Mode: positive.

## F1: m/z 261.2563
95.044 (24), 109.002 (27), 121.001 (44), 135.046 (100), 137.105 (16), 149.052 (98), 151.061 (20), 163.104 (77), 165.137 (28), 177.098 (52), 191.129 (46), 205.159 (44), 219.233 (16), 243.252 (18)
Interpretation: Ion formula C19H33+; adduct and structure open. This scan alone may not settle the call. Some main peaks are unassigned, so the spectrum may be mixed. RT 1652 s.

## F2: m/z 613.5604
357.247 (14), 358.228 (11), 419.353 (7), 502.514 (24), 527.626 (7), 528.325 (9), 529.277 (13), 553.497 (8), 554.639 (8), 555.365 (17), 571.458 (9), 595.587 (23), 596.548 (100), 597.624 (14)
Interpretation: Tentative composition C38H74N2NaO2+. Another ion of the same compound would help confirm this. Some main peaks are unassigned, so the spectrum may be mixed. RT 1656 s.

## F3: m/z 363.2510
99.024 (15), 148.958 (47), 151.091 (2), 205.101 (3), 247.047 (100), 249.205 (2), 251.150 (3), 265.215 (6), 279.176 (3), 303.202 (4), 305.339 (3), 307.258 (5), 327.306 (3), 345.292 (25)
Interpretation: Ion formula C22H35O4+; adduct and structure open. This scan alone may not settle the call. Some main peaks are unassigned, so the spectrum may be mixed. RT 1657 s.

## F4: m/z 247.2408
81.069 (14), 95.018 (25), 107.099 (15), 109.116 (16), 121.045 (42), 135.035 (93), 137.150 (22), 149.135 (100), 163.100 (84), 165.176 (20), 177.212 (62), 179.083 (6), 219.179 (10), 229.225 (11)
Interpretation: Ion formula C18H31+; adduct and structure open. This scan alone may not settle the call. Some main peaks are unassigned, so the spectrum may be mixed. RT 1667 s.

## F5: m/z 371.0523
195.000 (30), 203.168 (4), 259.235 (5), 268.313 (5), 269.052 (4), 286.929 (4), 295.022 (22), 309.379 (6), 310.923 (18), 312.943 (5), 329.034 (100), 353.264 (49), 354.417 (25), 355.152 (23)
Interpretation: Reads as metal adduct ion. This scan alone may not settle the call. RT 1668 s.

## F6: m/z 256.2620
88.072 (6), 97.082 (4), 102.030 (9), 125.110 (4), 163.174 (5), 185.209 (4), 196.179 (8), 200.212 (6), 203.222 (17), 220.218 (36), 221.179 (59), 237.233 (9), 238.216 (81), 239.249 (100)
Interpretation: Tentative composition C16H34NO+. Some main peaks are unassigned, so the spectrum may be mixed. RT 1674 s.

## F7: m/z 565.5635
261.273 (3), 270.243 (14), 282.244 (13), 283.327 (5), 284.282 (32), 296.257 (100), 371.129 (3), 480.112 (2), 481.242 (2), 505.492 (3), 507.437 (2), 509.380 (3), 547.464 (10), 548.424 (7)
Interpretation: Tentative composition C36H73N2O2+. This scan alone may not settle the call. RT 1678 s.
Peak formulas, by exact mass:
- 296.257 C18H34NO2+

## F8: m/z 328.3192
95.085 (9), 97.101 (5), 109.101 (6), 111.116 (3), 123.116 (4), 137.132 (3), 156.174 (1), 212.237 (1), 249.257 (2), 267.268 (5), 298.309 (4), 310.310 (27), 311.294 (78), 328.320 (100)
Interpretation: Likely NAE 18:0, CCCCCCCCCCCCCCCCCC(=O)NCCO or a close isomer (C20H41NO2, [M+H]+). RT 1681 s.
Ranked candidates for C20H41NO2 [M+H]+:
- 0.70 NAE 18:0, CCCCCCCCCCCCCCCCCC(=O)NCCO
- 0.30 something else
Peak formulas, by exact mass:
- 328.320 C20H42NO2+ precursor
- 311.294 C20H39O2+ (NH3 lost)
- 310.310 C20H40NO+ (H2O lost)
- 298.309 C19H40NO+ (CH2O lost)
- 267.268 C18H35O+ (C2H7NO lost)
- 123.116 C9H15+
- 109.101 C8H13+
- 97.101 C7H13+
- 95.085 C7H11+

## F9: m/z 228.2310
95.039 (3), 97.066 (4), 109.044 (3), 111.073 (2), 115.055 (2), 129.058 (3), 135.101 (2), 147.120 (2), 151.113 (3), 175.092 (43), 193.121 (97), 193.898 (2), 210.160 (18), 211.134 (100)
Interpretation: Ion formula C14H30NO+; adduct and structure open. This scan alone may not settle the call. Some main peaks are unassigned, so the spectrum may be mixed. RT 1683 s.

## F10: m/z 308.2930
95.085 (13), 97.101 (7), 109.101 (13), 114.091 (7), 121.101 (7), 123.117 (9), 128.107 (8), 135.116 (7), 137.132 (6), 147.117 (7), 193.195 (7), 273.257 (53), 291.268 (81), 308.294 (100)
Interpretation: Likely the lipid FA 20:2 amide (C20H37NO, [M+H]+). RT 1683 s.
Peak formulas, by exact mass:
- 308.294 C20H38NO+ precursor
- 291.268 C20H35O+ (NH3 lost)
- 273.257 C20H33+ (H2O + NH3 lost)
- 193.195 C14H25+
- 147.117 C11H15+
- 137.132 C10H17+
- 135.116 C10H15+
- 128.107 C7H14NO+
- 123.117 C9H15+
- 121.101 C9H13+
- 114.091 C6H12NO+
- 109.101 C8H13+
- 97.101 C7H13+
- 95.085 C7H11+

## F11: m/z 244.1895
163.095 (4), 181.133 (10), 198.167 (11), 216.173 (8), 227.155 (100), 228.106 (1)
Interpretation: Ion formula C13H26NO3+; adduct and structure open. This scan alone may not settle the call. Some main peaks are unassigned, so the spectrum may be mixed. RT 1686 s.

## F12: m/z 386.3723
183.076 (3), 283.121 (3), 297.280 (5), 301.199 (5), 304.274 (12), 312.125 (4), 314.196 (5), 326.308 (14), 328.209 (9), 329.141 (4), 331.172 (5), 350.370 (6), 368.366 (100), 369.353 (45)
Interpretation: Ion formula C22H48N3O2+; adduct and structure open. This scan alone may not settle the call. RT 1689 s.

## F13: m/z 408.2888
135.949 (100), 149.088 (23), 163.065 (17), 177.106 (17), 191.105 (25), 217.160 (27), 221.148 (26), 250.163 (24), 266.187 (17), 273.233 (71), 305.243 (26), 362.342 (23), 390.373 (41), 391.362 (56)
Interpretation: Ion formula C24H42NO2S+; adduct and structure open. This scan alone may not settle the call. Some main peaks are unassigned, so the spectrum may be mixed. RT 1691 s.

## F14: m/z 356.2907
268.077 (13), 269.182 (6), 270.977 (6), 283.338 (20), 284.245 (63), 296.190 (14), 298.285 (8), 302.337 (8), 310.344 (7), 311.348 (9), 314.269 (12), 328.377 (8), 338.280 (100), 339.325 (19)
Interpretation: Ion formula C22H39NNaO+; adduct and structure open. Another ion of the same compound would help confirm this. RT 1692 s.

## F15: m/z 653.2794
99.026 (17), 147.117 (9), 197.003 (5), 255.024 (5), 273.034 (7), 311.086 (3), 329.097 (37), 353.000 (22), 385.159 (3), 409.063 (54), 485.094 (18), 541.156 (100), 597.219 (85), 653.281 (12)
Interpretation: Candidate ion formulas, none certain: C36H42N2NaO8+ 0.24. Losses from the precursor: C4H8 to 597.219. By mass alone: 147.117 C11H15+. RT 1693 s.

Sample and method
Organism or sample type: Homo sapiens
Acquired on: LTQ Orbitrap Velos
Preparation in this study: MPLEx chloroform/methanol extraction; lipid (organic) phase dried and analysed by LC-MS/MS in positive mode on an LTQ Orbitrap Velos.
Material: Calu-3 2B4 cells
Method: lipidomics, positive mode
Time: 3 hours
Treatment: MERS-CoV delta35 mutant infection
Title: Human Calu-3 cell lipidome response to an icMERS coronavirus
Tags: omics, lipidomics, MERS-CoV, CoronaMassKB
